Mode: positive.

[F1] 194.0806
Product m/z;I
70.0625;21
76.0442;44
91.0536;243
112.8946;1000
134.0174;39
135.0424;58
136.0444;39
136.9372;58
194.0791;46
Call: The ion is C10H12NO3+. A better scan would help confirm this. Some main peaks are unassigned, so the spectrum may be mixed. Retention time: 23 s.

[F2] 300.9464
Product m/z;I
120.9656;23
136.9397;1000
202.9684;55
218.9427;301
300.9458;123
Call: Likely inorganic or metal-containing ion. Retention time: 27 s.

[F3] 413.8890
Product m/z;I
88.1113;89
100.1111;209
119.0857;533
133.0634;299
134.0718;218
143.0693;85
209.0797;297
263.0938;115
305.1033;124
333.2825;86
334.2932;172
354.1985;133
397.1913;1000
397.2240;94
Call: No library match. Formula: undetermined. Low-mass fragments fit 119.0857 C9H11+, 100.1111 C6H14N+, 88.1113 C5H14N+. Retention time: 35 s.

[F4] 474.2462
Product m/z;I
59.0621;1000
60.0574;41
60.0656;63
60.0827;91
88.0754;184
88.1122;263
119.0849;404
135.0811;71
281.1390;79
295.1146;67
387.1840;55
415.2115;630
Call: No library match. Formula: undetermined. Low-mass fragments fit 88.1122 C5H14N+, 88.0754 C4H10NO+. Retention time: 36 s.

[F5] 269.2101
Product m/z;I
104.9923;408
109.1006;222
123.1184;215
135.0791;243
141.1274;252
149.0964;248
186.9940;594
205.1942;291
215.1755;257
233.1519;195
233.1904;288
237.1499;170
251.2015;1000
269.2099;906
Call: Tentative composition C16H29O3+. A better scan would help confirm this. Retention time: 33 s.

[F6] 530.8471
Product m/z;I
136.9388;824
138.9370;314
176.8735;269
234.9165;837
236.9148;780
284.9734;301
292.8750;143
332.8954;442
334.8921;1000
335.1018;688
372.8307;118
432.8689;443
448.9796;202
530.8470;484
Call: Likely inorganic or metal-containing ion. Retention time: 28 s.

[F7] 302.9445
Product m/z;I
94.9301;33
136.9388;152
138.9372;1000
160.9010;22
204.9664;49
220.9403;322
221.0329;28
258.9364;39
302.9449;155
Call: Likely inorganic or metal-containing ion. Retention time: 27 s.

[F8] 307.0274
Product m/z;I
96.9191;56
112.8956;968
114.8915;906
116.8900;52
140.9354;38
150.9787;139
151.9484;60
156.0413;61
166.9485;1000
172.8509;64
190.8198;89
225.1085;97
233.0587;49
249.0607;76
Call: Likely inorganic or metal-containing ion. Retention time: 23 s.

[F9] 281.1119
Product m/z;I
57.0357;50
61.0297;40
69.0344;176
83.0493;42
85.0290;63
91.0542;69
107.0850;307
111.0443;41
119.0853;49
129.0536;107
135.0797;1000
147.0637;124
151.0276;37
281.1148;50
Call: Likely formula C13H16N2O5 ([M+H]+, ion C13H17N2O5+). Retention time: 33 s.
Peak assignments: 281.1148 C13H17N2O5+ (precursor); 147.0637 C6H11O4+; 135.0797 C9H11O+; 129.0536 C6H9O3+; 119.0853 C9H11+; 111.0443 C6H7O2+; 107.0850 C8H11+; 91.0542 C7H7+; 85.0290 C4H5O2+; 83.0493 C5H7O+; 69.0344 C4H5O+; 61.0297 C2H5O2+

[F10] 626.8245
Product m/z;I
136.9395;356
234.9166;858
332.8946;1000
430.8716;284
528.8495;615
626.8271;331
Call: Likely inorganic or metal-containing ion. Retention time: 26 s.

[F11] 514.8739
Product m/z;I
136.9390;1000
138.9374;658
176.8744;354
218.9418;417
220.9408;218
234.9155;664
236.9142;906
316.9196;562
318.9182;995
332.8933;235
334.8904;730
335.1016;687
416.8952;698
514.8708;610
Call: Likely inorganic or metal-containing ion. Retention time: 28 s.

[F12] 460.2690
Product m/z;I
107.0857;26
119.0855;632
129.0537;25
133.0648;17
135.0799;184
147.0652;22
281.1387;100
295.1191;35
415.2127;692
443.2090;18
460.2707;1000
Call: Tentative composition C26H38NO6+. Retention time: 36 s.
Peak assignments: 460.2707 C26H38NO6+ (precursor); 415.2127 C24H31O6+ (C2H7N lost); 295.1191 C15H19O6+; 281.1387 C15H21O5+; 135.0799 C9H11O+; 119.0855 C9H11+

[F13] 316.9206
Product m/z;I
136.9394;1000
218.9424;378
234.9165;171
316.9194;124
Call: Probably not a sample metabolite as such: salt cluster ion, C4H9O8PNaK2+. Retention time: 27 s.

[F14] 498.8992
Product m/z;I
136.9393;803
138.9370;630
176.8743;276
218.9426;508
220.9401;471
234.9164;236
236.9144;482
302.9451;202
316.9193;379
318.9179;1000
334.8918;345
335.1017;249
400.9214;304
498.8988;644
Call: Likely inorganic or metal-containing ion. Retention time: 28 s.

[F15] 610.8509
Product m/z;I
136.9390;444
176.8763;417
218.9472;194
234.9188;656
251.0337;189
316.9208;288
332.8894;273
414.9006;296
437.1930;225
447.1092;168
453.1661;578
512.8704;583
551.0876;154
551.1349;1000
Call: Likely inorganic or metal-containing ion. A better scan would help confirm this. Retention time: 32 s.

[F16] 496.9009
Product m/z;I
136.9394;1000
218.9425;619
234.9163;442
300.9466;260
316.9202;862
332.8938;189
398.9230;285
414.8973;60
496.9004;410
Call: Likely inorganic or metal-containing ion. Retention time: 28 s.

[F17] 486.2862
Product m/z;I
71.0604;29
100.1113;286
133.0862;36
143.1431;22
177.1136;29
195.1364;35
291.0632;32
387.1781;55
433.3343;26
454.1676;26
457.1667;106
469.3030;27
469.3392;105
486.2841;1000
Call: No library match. Formula: undetermined. Low-mass fragments fit 100.1113 C6H14N+, 71.0604 C3H7N2+. Retention time: 34 s.

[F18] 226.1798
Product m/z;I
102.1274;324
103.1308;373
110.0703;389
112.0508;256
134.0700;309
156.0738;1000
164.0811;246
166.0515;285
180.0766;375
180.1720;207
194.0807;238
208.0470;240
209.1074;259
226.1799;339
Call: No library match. Formula: undetermined. Precursor loses CH2O2 to 180.1720. Low-mass fragments fit 102.1274 C6H16N+. Retention time: 21 s.

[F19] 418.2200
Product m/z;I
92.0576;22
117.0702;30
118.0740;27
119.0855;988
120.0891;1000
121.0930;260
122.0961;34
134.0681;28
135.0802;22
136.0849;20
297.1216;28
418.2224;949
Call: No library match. Candidate ion formulas, none certain: C18H32N3O8+ (score 0.39, explains 77%). Low-mass fragments fit 119.0855 C9H11+. Retention time: 35 s.

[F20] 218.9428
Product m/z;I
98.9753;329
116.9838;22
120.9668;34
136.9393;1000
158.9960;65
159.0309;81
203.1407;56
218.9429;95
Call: Likely inorganic or metal-containing ion. Retention time: 32 s.

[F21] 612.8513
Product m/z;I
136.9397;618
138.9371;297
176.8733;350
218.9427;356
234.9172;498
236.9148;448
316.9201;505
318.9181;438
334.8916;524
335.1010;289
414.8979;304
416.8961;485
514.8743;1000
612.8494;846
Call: Likely inorganic or metal-containing ion. Retention time: 29 s.

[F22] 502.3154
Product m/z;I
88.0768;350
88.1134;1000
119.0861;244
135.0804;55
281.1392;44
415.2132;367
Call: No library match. Candidate ion formulas, none certain: C29H44NO6+ (score 0.17, explains 93%). Low-mass fragments fit 119.0861 C9H11+, 88.1134 C5H14N+, 88.0768 C4H10NO+. Retention time: 36 s.

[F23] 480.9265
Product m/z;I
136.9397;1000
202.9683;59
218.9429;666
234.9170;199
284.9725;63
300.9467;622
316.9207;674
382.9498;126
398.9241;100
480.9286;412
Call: Likely inorganic or metal-containing ion. Retention time: 26 s.

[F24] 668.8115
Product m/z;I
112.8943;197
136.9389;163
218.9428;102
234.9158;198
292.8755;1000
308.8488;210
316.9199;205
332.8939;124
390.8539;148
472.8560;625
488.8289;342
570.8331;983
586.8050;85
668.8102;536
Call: Likely inorganic or metal-containing ion. Retention time: 27 s.

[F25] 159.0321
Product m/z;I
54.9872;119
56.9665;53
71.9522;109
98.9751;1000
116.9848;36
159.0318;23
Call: Likely inorganic or metal-containing ion. Retention time: 11 s.

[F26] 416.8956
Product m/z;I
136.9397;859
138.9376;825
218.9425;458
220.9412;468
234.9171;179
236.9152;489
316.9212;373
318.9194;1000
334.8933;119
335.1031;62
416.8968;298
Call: Likely inorganic or metal-containing ion. Retention time: 25 s.

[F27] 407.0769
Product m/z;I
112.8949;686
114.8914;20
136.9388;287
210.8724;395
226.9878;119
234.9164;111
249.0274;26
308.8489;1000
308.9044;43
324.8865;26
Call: Likely inorganic or metal-containing ion. Retention time: 24 s.

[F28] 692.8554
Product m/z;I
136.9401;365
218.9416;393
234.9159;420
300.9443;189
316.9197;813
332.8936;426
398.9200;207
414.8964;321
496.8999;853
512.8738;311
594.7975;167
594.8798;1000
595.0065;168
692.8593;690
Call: Likely inorganic or metal-containing ion. Retention time: 29 s.

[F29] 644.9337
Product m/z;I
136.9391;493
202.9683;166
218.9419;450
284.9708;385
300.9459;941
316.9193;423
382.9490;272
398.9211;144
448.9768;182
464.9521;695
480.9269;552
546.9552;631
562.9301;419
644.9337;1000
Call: Likely inorganic or metal-containing ion. Retention time: 27 s.

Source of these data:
Organism: Ovis aries
Material: plasma
Dose: high
Treatment: gestational BPA
Project: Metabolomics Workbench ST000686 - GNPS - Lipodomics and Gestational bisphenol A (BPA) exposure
